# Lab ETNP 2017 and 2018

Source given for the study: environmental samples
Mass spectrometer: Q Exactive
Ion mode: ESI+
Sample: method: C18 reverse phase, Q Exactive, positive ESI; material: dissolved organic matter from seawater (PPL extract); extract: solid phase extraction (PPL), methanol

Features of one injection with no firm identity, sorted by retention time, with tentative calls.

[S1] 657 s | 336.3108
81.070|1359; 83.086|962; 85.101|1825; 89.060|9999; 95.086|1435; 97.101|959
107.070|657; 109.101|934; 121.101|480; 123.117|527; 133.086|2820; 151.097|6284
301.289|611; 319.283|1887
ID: Tentatively Triethylene Glycol Monododecyl Ether, CCCCCCCCCCCCOCCOCCOCCO or a related isomer (C18H38O4, [M+NH4]+). Likely class: Organooxygen compounds. Confidence 0.69.
Peak formulas, by exact mass: 81.070 C6H9+; 83.086 C6H11+; 85.101 C6H13+; 95.086 C7H11+; 97.101 C7H13+; 107.070 C4H11O3+; 109.101 C8H13+; 121.101 C9H13+; 123.117 C9H15+; 151.097 C6H15O4+
Structure candidates for C18H38O4 [M+NH4]+, most likely first: Triethylene Glycol Monododecyl Ether, CCCCCCCCCCCCOCCOCCOCCO 0.69; 2-[2-[2-(10-methylundecoxy)ethoxy]ethoxy]ethanol, CC(C)CCCCCCCCCOCCOCCOCCO 0.06; 2-[2-[2-(3-methylundecoxy)ethoxy]ethoxy]ethanol, CCCCCCCCC(C)CCOCCOCCOCCO 0.05; 2-[2-[2-(9-methylundecoxy)ethoxy]ethoxy]ethanol, CCC(C)CCCCCCCCOCCOCCOCCO 0.04; 2-[2-[2-(5-methylundecoxy)ethoxy]ethoxy]ethanol, CCCCCCC(C)CCCCOCCOCCOCCO 0.03; something else 0.13

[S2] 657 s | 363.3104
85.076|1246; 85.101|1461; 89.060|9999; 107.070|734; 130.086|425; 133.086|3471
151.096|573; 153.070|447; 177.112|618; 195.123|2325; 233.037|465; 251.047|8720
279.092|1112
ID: Tentatively 3,6,9,12-Tetraoxatetracosan-1-ol, CCCCCCCCCCCCOCCOCCOCCOCCO or a related isomer (C20H42O5, [M+H]+). Likely class: Organooxygen compounds. Confidence 0.68.
Peak formulas, by exact mass: 85.101 C6H13+; 107.070 C4H11O3+; 151.096 C6H15O4+; 195.123 C8H19O5+
Structure candidates for C20H42O5 [M+H]+, most likely first: 3,6,9,12-Tetraoxatetracosan-1-ol, CCCCCCCCCCCCOCCOCCOCCOCCO 0.68; 2-[2-[2-[2-(3-methylundecoxy)ethoxy]ethoxy]ethoxy]ethanol, CCCCCCCCC(C)CCOCCOCCOCCOCCO 0.04; something else 0.28

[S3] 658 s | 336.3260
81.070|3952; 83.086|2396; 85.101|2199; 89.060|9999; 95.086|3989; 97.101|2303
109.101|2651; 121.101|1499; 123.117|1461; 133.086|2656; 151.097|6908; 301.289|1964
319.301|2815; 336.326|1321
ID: Best ion formula, uncertain: C22H42NO+. Confidence 0.87.
Peak formulas, by exact mass: 81.070 C6H9+; 83.086 C6H11+; 85.101 C6H13+; 95.086 C7H11+; 97.101 C7H13+; 109.101 C8H13+; 121.101 C9H13+; 123.117 C9H15+; 301.289 C22H37+ loss of H2O + NH3; 336.326 C22H42NO+ (precursor)

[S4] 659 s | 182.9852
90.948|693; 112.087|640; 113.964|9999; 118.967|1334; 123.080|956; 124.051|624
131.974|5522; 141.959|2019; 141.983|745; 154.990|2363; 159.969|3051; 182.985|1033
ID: Likely inorganic or metal-containing ion. Confidence 0.80.

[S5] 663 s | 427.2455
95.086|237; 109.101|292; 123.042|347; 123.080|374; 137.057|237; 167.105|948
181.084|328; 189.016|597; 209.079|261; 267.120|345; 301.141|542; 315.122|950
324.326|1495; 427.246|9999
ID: Likely formula C24H36O5 ([M+Na]+, ion C24H36NaO5+). Likely class: Benzene and substituted derivatives. Confidence 0.92.
Peak formulas, by exact mass: 95.086 C7H11+; 109.101 C8H13+; 123.042 C5H8NaO2+; 123.080 C8H11O+; 137.057 C6H10NaO2+; 167.105 C8H16NaO2+; 181.084 C8H14NaO3+; 189.016 C8H6NaO4+; 209.079 C9H14NaO4+; 267.120 C12H20NaO5+; 301.141 C16H22NaO4+; 427.246 C24H36NaO5+ (precursor)

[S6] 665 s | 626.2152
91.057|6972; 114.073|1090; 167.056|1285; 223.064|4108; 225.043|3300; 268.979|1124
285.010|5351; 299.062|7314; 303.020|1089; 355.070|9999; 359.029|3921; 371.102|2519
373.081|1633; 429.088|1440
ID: Likely siloxane background ion. Confidence 0.95.

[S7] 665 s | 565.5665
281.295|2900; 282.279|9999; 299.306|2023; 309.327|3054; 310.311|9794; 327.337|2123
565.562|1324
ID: [M+H]+ of C36H72N2O2; probably N-[2-(hexadecanoylamino)ethyl]octadecanamide, CCCCCCCCCCCCCCCCCC(=O)NCCNC(=O)CCCCCCCCCCCCCCC or a near isomer. Likely class: Fatty Acyls. Confidence 0.73.
Peak formulas, by exact mass: 281.295 C18H37N2+; 282.279 C18H36NO+; 299.306 C18H39N2O+; 309.327 C20H41N2+; 310.311 C20H40NO+; 327.337 C20H43N2O+; 565.562 C36H73N2O2+ (precursor)
Structure candidates for C36H72N2O2 [M+H]+, most likely first: N-[2-(hexadecanoylamino)ethyl]octadecanamide, CCCCCCCCCCCCCCCCCC(=O)NCCNC(=O)CCCCCCCCCCCCCCC 0.73; something else 0.27

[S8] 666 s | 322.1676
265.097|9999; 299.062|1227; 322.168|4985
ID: Candidate ion formulas, none certain: C17H25ClN3O+ (65% of fragment height).
